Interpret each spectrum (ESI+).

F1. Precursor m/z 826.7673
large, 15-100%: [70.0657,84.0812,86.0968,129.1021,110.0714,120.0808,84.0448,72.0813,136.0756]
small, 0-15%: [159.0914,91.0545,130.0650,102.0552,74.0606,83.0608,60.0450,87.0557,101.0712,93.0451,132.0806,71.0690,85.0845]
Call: By mass alone: 136.0756 C8H10NO+, 132.0806 C9H10N+, 130.0650 C9H8N+, 129.1021 C6H13N2O+, 120.0808 C8H10N+, 110.0714 C5H8N3+, 102.0552 C4H8NO2+, 101.0712 C4H9N2O+, 93.0451 C5H5N2+, 91.0545 C7H7+, 87.0557 C3H7N2O+, 86.0968 C5H12N+, 84.0812 C5H10N+, 84.0448 C4H6NO+, 83.0608 C4H7N2+, 74.0606 C3H8NO+, 72.0813 C4H10N+, 70.0657 C4H8N+, 60.0450 C2H6NO+. Formula: undetermined. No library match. Eluted at 354 s.

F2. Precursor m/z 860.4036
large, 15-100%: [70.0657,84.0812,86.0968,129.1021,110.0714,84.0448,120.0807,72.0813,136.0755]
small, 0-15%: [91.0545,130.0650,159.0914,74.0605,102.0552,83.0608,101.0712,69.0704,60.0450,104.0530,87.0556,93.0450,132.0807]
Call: By mass alone: 159.0914 C10H11N2+, 136.0755 C8H10NO+, 132.0807 C9H10N+, 130.0650 C9H8N+, 129.1021 C6H13N2O+, 120.0807 C8H10N+, 110.0714 C5H8N3+, 102.0552 C4H8NO2+, 101.0712 C4H9N2O+, 93.0450 C5H5N2+, 91.0545 C7H7+, 87.0556 C3H7N2O+, 86.0968 C5H12N+, 84.0812 C5H10N+, 84.0448 C4H6NO+, 83.0608 C4H7N2+, 74.0605 C3H8NO+, 72.0813 C4H10N+, 70.0657 C4H8N+, 69.0704 C5H9+, 60.0450 C2H6NO+. Formula: undetermined. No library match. Eluted at 354 s.

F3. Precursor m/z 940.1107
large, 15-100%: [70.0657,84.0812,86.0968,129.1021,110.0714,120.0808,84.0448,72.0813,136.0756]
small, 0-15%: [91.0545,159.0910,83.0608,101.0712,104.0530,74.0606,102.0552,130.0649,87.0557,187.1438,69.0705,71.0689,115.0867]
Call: By mass alone: 136.0756 C8H10NO+, 130.0649 C9H8N+, 129.1021 C6H13N2O+, 120.0808 C8H10N+, 115.0867 C5H11N2O+, 110.0714 C5H8N3+, 102.0552 C4H8NO2+, 101.0712 C4H9N2O+, 91.0545 C7H7+, 87.0557 C3H7N2O+, 86.0968 C5H12N+, 84.0812 C5H10N+, 84.0448 C4H6NO+, 83.0608 C4H7N2+, 74.0606 C3H8NO+, 72.0813 C4H10N+, 70.0657 C4H8N+, 69.0705 C5H9+. Formula: undetermined. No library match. Eluted at 356 s.

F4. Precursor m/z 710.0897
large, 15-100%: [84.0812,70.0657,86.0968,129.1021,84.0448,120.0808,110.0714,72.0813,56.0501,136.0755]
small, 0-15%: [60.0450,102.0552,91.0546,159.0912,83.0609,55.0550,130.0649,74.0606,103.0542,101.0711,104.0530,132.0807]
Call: By mass alone: 136.0755 C8H10NO+, 132.0807 C9H10N+, 130.0649 C9H8N+, 129.1021 C6H13N2O+, 120.0808 C8H10N+, 110.0714 C5H8N3+, 103.0542 C8H7+, 102.0552 C4H8NO2+, 101.0711 C4H9N2O+, 91.0546 C7H7+, 86.0968 C5H12N+, 84.0812 C5H10N+, 84.0448 C4H6NO+, 83.0609 C4H7N2+, 74.0606 C3H8NO+, 72.0813 C4H10N+, 70.0657 C4H8N+, 60.0450 C2H6NO+, 56.0501 C3H6N+. Formula: undetermined. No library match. Eluted at 356 s.

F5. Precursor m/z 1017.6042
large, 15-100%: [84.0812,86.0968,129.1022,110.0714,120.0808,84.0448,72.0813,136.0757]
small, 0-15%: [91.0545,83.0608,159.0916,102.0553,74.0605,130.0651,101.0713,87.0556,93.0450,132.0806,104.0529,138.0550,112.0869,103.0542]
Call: By mass alone: 159.0916 C10H11N2+, 138.0550 C7H8NO2+, 136.0757 C8H10NO+, 132.0806 C9H10N+, 130.0651 C9H8N+, 129.1022 C6H13N2O+, 120.0808 C8H10N+, 112.0869 C5H10N3+, 110.0714 C5H8N3+, 103.0542 C8H7+, 102.0553 C4H8NO2+, 101.0713 C4H9N2O+, 93.0450 C5H5N2+, 91.0545 C7H7+, 87.0556 C3H7N2O+, 86.0968 C5H12N+, 84.0812 C5H10N+, 84.0448 C4H6NO+, 83.0608 C4H7N2+, 74.0605 C3H8NO+, 72.0813 C4H10N+. Formula: undetermined. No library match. Eluted at 357 s.

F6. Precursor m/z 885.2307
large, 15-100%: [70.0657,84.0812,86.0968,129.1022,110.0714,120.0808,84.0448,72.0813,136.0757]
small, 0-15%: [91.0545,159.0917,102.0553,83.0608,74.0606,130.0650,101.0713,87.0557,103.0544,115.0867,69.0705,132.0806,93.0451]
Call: By mass alone: 159.0917 C10H11N2+, 136.0757 C8H10NO+, 130.0650 C9H8N+, 129.1022 C6H13N2O+, 120.0808 C8H10N+, 110.0714 C5H8N3+, 103.0544 C8H7+, 102.0553 C4H8NO2+, 101.0713 C4H9N2O+, 91.0545 C7H7+, 87.0557 C3H7N2O+, 86.0968 C5H12N+, 84.0812 C5H10N+, 84.0448 C4H6NO+, 83.0608 C4H7N2+, 74.0606 C3H8NO+, 72.0813 C4H10N+, 70.0657 C4H8N+. Formula: undetermined. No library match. Eluted at 357 s.

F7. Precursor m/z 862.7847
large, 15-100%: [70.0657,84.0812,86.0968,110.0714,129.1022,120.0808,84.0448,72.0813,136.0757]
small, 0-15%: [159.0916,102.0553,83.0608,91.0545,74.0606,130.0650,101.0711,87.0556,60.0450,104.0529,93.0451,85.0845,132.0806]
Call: By mass alone: 159.0916 C10H11N2+, 136.0757 C8H10NO+, 130.0650 C9H8N+, 129.1022 C6H13N2O+, 120.0808 C8H10N+, 110.0714 C5H8N3+, 102.0553 C4H8NO2+, 101.0711 C4H9N2O+, 93.0451 C5H5N2+, 91.0545 C7H7+, 87.0556 C3H7N2O+, 86.0968 C5H12N+, 84.0812 C5H10N+, 84.0448 C4H6NO+, 83.0608 C4H7N2+, 74.0606 C3H8NO+, 72.0813 C4H10N+, 70.0657 C4H8N+, 60.0450 C2H6NO+. Formula: undetermined. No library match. Eluted at 357 s.

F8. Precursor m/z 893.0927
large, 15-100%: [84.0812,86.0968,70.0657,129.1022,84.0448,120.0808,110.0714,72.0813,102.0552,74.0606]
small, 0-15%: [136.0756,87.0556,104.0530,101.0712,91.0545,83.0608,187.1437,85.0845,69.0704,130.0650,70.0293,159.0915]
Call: By mass alone: 136.0756 C8H10NO+, 129.1022 C6H13N2O+, 120.0808 C8H10N+, 110.0714 C5H8N3+, 102.0552 C4H8NO2+, 101.0712 C4H9N2O+, 91.0545 C7H7+, 87.0556 C3H7N2O+, 86.0968 C5H12N+, 84.0812 C5H10N+, 84.0448 C4H6NO+, 83.0608 C4H7N2+, 74.0606 C3H8NO+, 72.0813 C4H10N+, 70.0657 C4H8N+, 69.0704 C5H9+. Formula: undetermined. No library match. Eluted at 358 s.

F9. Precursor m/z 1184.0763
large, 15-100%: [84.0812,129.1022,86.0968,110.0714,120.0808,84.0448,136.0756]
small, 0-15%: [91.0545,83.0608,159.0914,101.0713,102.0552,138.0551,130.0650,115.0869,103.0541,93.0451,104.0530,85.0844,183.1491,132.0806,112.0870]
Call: By mass alone: 138.0551 C7H8NO2+, 136.0756 C8H10NO+, 132.0806 C9H10N+, 130.0650 C9H8N+, 129.1022 C6H13N2O+, 120.0808 C8H10N+, 115.0869 C5H11N2O+, 112.0870 C5H10N3+, 110.0714 C5H8N3+, 103.0541 C8H7+, 102.0552 C4H8NO2+, 101.0713 C4H9N2O+, 93.0451 C5H5N2+, 91.0545 C7H7+, 86.0968 C5H12N+, 84.0812 C5H10N+, 84.0448 C4H6NO+, 83.0608 C4H7N2+. Formula: undetermined. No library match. Eluted at 358 s.

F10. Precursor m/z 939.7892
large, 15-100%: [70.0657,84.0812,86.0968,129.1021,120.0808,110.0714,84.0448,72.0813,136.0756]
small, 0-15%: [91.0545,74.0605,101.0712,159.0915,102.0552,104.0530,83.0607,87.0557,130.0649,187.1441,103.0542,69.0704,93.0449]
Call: By mass alone: 159.0915 C10H11N2+, 136.0756 C8H10NO+, 130.0649 C9H8N+, 129.1021 C6H13N2O+, 120.0808 C8H10N+, 110.0714 C5H8N3+, 103.0542 C8H7+, 102.0552 C4H8NO2+, 101.0712 C4H9N2O+, 93.0449 C5H5N2+, 91.0545 C7H7+, 87.0557 C3H7N2O+, 86.0968 C5H12N+, 84.0812 C5H10N+, 84.0448 C4H6NO+, 83.0607 C4H7N2+, 74.0605 C3H8NO+, 72.0813 C4H10N+, 70.0657 C4H8N+, 69.0704 C5H9+. Formula: undetermined. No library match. Eluted at 360 s.

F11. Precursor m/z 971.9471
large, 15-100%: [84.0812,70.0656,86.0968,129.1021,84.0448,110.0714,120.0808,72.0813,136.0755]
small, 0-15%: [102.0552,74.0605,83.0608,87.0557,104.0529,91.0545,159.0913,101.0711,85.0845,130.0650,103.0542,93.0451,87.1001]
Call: By mass alone: 136.0755 C8H10NO+, 130.0650 C9H8N+, 129.1021 C6H13N2O+, 120.0808 C8H10N+, 110.0714 C5H8N3+, 103.0542 C8H7+, 102.0552 C4H8NO2+, 101.0711 C4H9N2O+, 93.0451 C5H5N2+, 91.0545 C7H7+, 87.0557 C3H7N2O+, 86.0968 C5H12N+, 84.0812 C5H10N+, 84.0448 C4H6NO+, 83.0608 C4H7N2+, 74.0605 C3H8NO+, 72.0813 C4H10N+, 70.0656 C4H8N+. Formula: undetermined. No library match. Eluted at 361 s.

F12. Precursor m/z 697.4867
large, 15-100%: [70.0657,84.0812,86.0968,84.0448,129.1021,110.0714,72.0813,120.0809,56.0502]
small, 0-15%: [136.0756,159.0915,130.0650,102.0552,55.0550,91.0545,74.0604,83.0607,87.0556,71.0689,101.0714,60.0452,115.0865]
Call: By mass alone: 159.0915 C10H11N2+, 136.0756 C8H10NO+, 130.0650 C9H8N+, 129.1021 C6H13N2O+, 120.0809 C8H10N+, 115.0865 C5H11N2O+, 110.0714 C5H8N3+, 102.0552 C4H8NO2+, 101.0714 C4H9N2O+, 91.0545 C7H7+, 87.0556 C3H7N2O+, 86.0968 C5H12N+, 84.0812 C5H10N+, 84.0448 C4H6NO+, 83.0607 C4H7N2+, 74.0604 C3H8NO+, 72.0813 C4H10N+, 70.0657 C4H8N+, 56.0502 C3H6N+. Formula: undetermined. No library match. Eluted at 362 s.

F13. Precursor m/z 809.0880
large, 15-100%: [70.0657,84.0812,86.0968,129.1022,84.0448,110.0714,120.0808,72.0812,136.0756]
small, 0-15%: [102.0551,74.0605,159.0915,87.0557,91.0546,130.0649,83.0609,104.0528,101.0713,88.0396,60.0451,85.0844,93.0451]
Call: By mass alone: 159.0915 C10H11N2+, 136.0756 C8H10NO+, 130.0649 C9H8N+, 129.1022 C6H13N2O+, 120.0808 C8H10N+, 110.0714 C5H8N3+, 102.0551 C4H8NO2+, 101.0713 C4H9N2O+, 93.0451 C5H5N2+, 91.0546 C7H7+, 88.0396 C3H6NO2+, 87.0557 C3H7N2O+, 86.0968 C5H12N+, 84.0812 C5H10N+, 84.0448 C4H6NO+, 83.0609 C4H7N2+, 74.0605 C3H8NO+, 72.0812 C4H10N+, 70.0657 C4H8N+, 60.0451 C2H6NO+. Formula: undetermined. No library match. Eluted at 362 s.

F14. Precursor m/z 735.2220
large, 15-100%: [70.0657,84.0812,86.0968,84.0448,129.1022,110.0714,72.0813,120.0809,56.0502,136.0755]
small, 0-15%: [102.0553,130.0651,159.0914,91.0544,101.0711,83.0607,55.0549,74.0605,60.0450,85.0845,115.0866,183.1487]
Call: By mass alone: 159.0914 C10H11N2+, 136.0755 C8H10NO+, 130.0651 C9H8N+, 129.1022 C6H13N2O+, 120.0809 C8H10N+, 110.0714 C5H8N3+, 102.0553 C4H8NO2+, 101.0711 C4H9N2O+, 91.0544 C7H7+, 86.0968 C5H12N+, 84.0812 C5H10N+, 84.0448 C4H6NO+, 83.0607 C4H7N2+, 74.0605 C3H8NO+, 72.0813 C4H10N+, 70.0657 C4H8N+, 60.0450 C2H6NO+, 56.0502 C3H6N+, 55.0549 C4H7+. Formula: undetermined. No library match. Eluted at 364 s.

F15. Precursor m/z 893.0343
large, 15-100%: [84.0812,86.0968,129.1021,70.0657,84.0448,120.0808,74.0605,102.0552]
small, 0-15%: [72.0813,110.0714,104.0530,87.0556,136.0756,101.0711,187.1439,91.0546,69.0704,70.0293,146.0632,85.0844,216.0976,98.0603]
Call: By mass alone: 136.0756 C8H10NO+, 129.1021 C6H13N2O+, 120.0808 C8H10N+, 110.0714 C5H8N3+, 102.0552 C4H8NO2+, 101.0711 C4H9N2O+, 91.0546 C7H7+, 87.0556 C3H7N2O+, 86.0968 C5H12N+, 84.0812 C5H10N+, 84.0448 C4H6NO+, 74.0605 C3H8NO+, 72.0813 C4H10N+, 70.0657 C4H8N+, 70.0293 C3H4NO+, 69.0704 C5H9+. Formula: undetermined. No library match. Eluted at 365 s.

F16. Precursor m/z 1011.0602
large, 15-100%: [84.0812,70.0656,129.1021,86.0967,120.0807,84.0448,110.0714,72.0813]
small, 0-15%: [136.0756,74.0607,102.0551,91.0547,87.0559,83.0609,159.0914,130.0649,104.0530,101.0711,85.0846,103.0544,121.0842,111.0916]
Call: By mass alone: 136.0756 C8H10NO+, 130.0649 C9H8N+, 129.1021 C6H13N2O+, 120.0807 C8H10N+, 110.0714 C5H8N3+, 102.0551 C4H8NO2+, 101.0711 C4H9N2O+, 91.0547 C7H7+, 87.0559 C3H7N2O+, 86.0967 C5H12N+, 84.0812 C5H10N+, 84.0448 C4H6NO+, 83.0609 C4H7N2+, 74.0607 C3H8NO+, 72.0813 C4H10N+, 70.0656 C4H8N+. Formula: undetermined. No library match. Eluted at 366 s.

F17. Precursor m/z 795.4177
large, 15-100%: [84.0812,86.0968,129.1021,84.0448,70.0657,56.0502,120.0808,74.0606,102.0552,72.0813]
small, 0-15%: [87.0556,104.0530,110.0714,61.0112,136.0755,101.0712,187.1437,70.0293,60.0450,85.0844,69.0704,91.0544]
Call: By mass alone: 129.1021 C6H13N2O+, 120.0808 C8H10N+, 110.0714 C5H8N3+, 102.0552 C4H8NO2+, 101.0712 C4H9N2O+, 91.0544 C7H7+, 87.0556 C3H7N2O+, 86.0968 C5H12N+, 84.0812 C5H10N+, 84.0448 C4H6NO+, 74.0606 C3H8NO+, 72.0813 C4H10N+, 70.0657 C4H8N+, 70.0293 C3H4NO+, 69.0704 C5H9+, 60.0450 C2H6NO+, 56.0502 C3H6N+. Formula: undetermined. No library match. Eluted at 368 s.

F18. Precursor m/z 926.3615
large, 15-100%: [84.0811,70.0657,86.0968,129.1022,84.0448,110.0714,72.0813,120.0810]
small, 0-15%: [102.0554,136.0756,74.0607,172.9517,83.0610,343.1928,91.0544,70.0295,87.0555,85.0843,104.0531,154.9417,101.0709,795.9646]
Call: By mass alone: 136.0756 C8H10NO+, 129.1022 C6H13N2O+, 120.0810 C8H10N+, 110.0714 C5H8N3+, 102.0554 C4H8NO2+, 86.0968 C5H12N+, 84.0811 C5H10N+, 84.0448 C4H6NO+, 83.0610 C4H7N2+, 74.0607 C3H8NO+, 72.0813 C4H10N+, 70.0657 C4H8N+. Formula: undetermined. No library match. Eluted at 368 s.

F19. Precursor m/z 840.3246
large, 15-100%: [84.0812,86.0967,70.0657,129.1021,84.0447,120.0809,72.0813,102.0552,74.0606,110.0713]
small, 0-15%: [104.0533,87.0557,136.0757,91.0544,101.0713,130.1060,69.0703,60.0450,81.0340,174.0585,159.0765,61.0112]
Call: By mass alone: 136.0757 C8H10NO+, 129.1021 C6H13N2O+, 120.0809 C8H10N+, 110.0713 C5H8N3+, 102.0552 C4H8NO2+, 101.0713 C4H9N2O+, 91.0544 C7H7+, 87.0557 C3H7N2O+, 86.0967 C5H12N+, 84.0812 C5H10N+, 84.0447 C4H6NO+, 74.0606 C3H8NO+, 72.0813 C4H10N+, 70.0657 C4H8N+. Formula: undetermined. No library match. Eluted at 371 s.

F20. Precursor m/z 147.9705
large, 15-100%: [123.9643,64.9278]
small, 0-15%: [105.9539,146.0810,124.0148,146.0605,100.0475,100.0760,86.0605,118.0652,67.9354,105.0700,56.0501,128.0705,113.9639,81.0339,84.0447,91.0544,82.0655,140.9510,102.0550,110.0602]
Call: Formula: undetermined. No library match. Eluted at 379 s.

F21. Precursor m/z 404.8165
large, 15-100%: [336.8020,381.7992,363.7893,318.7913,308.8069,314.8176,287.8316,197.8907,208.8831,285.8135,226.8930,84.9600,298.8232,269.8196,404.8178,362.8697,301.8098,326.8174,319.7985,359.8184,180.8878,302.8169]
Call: Likely inorganic or metal-containing ion. Confidence 0.65. Eluted at 379 s.

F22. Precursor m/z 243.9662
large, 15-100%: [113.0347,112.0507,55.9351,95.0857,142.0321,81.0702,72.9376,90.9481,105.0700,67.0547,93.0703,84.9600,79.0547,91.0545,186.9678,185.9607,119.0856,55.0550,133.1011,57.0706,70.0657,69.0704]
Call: Formula: undetermined. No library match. Eluted at 420 s.

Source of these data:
Acquired on: Q Exactive Plus
Preparation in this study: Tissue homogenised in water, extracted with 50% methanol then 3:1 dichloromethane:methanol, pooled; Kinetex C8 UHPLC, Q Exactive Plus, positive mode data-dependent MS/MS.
Run details: run type: pooled QC; method: C8 column, positive mode, Q Exactive Plus
Dataset: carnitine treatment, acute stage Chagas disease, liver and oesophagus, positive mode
